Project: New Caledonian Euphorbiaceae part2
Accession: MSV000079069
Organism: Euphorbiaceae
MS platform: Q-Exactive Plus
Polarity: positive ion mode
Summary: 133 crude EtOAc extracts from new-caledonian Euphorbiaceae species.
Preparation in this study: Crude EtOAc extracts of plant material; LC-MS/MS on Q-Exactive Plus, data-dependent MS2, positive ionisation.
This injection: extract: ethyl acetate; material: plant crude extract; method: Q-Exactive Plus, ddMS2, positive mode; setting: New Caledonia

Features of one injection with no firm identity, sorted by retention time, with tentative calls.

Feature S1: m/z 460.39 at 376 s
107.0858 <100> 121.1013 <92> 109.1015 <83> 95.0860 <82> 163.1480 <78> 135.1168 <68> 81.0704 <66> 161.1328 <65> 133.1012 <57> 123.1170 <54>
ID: By mass alone: 163.1480 C12H19+, 161.1328 C12H17+, 135.1168 C10H15+, 133.1012 C10H13+, 123.1170 C9H15+, 109.1015 C8H13+, 107.0858 C8H11+, 95.0860 C7H11+, 81.0704 C6H9+.

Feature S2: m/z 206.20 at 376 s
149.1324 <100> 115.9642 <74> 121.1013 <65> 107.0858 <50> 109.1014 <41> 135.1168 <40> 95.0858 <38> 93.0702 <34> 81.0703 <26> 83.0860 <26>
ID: Unassigned.

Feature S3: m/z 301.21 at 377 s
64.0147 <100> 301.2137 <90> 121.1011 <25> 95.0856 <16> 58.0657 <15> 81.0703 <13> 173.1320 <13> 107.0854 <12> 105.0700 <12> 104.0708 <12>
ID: By mass alone: 104.0708 C4H10NO2+, 95.0856 C7H11+, 81.0703 C6H9+, 58.0657 C3H8N+.
